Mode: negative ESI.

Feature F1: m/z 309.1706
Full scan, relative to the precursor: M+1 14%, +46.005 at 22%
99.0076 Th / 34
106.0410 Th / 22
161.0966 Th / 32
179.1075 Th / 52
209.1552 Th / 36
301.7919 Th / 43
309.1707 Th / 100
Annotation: The ion is C17H25O5-. This scan alone may not settle the call. RT 30 s. CE 40.
Peaks:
161.0966 C11H13O- (loss of C6H12O4)
179.1075 C11H15O2- (loss of C6H10O3)
209.1552 C13H21O2- (loss of C4H4O3)
309.1707 C17H25O5- (precursor)

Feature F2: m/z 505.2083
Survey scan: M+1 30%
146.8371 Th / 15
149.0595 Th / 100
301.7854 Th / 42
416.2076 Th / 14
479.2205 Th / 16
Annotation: Tentative composition C26H33O10-. RT 41 s. CE 40.

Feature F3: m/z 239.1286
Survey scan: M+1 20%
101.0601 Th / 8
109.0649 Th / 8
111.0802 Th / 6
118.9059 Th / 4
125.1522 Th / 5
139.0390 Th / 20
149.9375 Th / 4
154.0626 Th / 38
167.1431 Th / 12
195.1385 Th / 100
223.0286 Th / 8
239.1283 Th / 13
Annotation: Likely formula C13H20O4 ([M-H]-, ion C13H19O4-). This scan alone may not settle the call. RT 33 s. CE 40.
Ranked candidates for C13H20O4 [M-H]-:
CC(C)CC(=O)C1=C(O)C(CC(C)C)OC1=O 0.07
2-heptyl-4-methylidene-5-oxooxolane-3-carboxylic acid, C=C1C(=O)OC(CCCCCCC)C1C(=O)O 0.03
none of these 0.90
Peaks:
101.0601 C5H9O2- (loss of C8H10O2)
109.0649 C7H9O- (loss of C6H10O3)
139.0390 C7H7O3- (loss of C6H12O)
154.0626 C8H10O3-•
167.1431 C11H19O- (loss of C2O3)
195.1385 C12H19O2- (loss of CO2)
239.1283 C13H19O4- (precursor)

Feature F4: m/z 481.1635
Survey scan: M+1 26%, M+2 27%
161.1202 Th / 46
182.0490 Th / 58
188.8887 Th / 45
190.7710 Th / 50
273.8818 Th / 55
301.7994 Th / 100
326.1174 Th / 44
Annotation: Tentative composition C24H30ClO8-. This ion alone may not settle the call. Some main peaks are unassigned, so the spectrum may be mixed. RT 42 s. CE 40.

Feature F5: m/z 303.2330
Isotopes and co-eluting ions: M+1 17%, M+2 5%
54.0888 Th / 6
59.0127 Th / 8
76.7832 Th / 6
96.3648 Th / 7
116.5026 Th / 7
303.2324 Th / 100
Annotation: The ion is C20H31O2-. This scan alone may not settle the call. RT 36 s. CE 40.

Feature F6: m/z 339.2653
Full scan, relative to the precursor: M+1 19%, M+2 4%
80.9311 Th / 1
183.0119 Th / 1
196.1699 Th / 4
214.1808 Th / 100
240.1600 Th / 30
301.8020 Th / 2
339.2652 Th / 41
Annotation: [M-H]- of C19H36N2O3; probably CUDA (internal standard), O=C(O)CCCCCCCCCCCNC(=O)NC1CCCCC1 or a near isomer. RT 35 s. CE 40.
Ranked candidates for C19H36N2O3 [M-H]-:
CUDA (internal standard), O=C(O)CCCCCCCCCCCNC(=O)NC1CCCCC1 0.75
none of these 0.25
Peaks:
214.1808 C12H24NO2- (loss of C7H11NO)
240.1600 C13H22NO3- (loss of C6H13N)
339.2652 C19H35N2O3- (precursor)

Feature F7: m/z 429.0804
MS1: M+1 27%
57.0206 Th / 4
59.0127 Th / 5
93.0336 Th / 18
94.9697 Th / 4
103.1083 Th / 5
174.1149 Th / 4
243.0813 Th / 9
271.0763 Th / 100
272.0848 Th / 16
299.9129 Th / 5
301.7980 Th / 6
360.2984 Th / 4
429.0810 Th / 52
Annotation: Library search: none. Candidate ion formulas, none certain: C20H18ClN4O3S- (score 0.14, explains 72%). RT 34 s. CE 40.

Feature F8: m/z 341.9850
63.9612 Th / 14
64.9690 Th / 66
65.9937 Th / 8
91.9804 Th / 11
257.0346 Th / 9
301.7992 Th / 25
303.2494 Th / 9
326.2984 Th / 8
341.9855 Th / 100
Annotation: Likely inorganic or metal-containing ion. RT 35 s. CE 40.

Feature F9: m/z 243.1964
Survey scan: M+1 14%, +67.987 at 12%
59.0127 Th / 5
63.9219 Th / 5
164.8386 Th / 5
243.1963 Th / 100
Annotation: The ion is C14H27O3-. This scan alone may not settle the call. RT 36 s. CE 40.

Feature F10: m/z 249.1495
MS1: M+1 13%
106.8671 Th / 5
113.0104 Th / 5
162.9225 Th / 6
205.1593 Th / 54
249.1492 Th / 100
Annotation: The ion is C15H21O3-. This scan alone may not settle the call. RT 38 s. CE 40.
Peaks:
205.1593 C14H21O- (loss of CO2)
249.1492 C15H21O3- (precursor)

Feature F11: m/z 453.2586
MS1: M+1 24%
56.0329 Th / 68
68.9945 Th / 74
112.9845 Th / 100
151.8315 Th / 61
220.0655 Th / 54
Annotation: The ion is C21H36F3N2O5-. This ion alone may not settle the call. RT 37 s. CE 40.

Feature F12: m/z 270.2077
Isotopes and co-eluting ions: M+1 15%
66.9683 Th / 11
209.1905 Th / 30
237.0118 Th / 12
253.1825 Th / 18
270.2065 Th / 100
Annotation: The ion is C15H28NO3-. RT 32 s. CE 40.

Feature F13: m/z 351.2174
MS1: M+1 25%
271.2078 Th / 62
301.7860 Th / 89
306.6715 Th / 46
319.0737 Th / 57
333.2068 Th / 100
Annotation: The ion is C20H31O5-. This scan alone may not settle the call. Some main peaks are unassigned, so the spectrum may be mixed. RT 30 s. CE 40.

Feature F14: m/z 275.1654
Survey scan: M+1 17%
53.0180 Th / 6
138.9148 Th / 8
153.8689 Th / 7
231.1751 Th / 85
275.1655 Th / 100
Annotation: Likely formula C17H24O3 ([M-H]-, ion C17H23O3-). RT 39 s. CE 40.
Ranked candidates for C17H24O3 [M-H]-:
3,5-Di-tert-butyl-4-hydroxycinnamic acid, (E)-, CC(C)(C)c1cc(C=CC(=O)O)cc(C(C)(C)C)c1O 0.27
none of these 0.73
Peaks:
231.1751 C16H23O- (loss of CO2)
275.1655 C17H23O3- (precursor)

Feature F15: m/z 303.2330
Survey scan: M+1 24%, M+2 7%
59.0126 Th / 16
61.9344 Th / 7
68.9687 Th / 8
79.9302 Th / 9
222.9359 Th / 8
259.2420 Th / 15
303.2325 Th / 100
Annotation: Tentative composition C20H31O2-. RT 32 s. CE 40.

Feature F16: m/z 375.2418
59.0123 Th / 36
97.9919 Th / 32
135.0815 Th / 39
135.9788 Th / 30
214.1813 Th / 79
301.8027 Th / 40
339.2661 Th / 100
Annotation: Tentative composition C19H36ClN2O3-. This scan alone may not settle the call. RT 36 s. CE 40.

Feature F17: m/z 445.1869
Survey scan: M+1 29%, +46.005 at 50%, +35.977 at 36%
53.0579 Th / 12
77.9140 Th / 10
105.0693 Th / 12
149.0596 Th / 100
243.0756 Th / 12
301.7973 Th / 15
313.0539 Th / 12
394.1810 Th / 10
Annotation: Tentative composition C24H29O8-. RT 40 s. CE 40.

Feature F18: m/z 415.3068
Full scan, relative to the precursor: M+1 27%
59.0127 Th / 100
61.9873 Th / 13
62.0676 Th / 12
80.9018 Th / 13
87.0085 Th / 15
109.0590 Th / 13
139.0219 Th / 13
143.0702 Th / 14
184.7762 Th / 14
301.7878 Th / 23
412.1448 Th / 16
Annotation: Tentative composition C23H43O6-. This scan alone may not settle the call. RT 33 s. CE 40.

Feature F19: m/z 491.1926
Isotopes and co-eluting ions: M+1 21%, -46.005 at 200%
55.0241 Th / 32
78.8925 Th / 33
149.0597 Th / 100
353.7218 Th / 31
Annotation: Tentative composition C25H31O10-. This ion alone may not settle the call. RT 39 s. CE 40.
Peaks:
149.0597 C9H9O2-

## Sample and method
Source: Homo sapiens; Rickettsia parkeri
Acquired on: Thermo Q Exactive HF hybrid Orbitrap
Treatment: Rickettsia parkeri infection
Time: 4 days
Material: A549 cells
Strain: A549
Data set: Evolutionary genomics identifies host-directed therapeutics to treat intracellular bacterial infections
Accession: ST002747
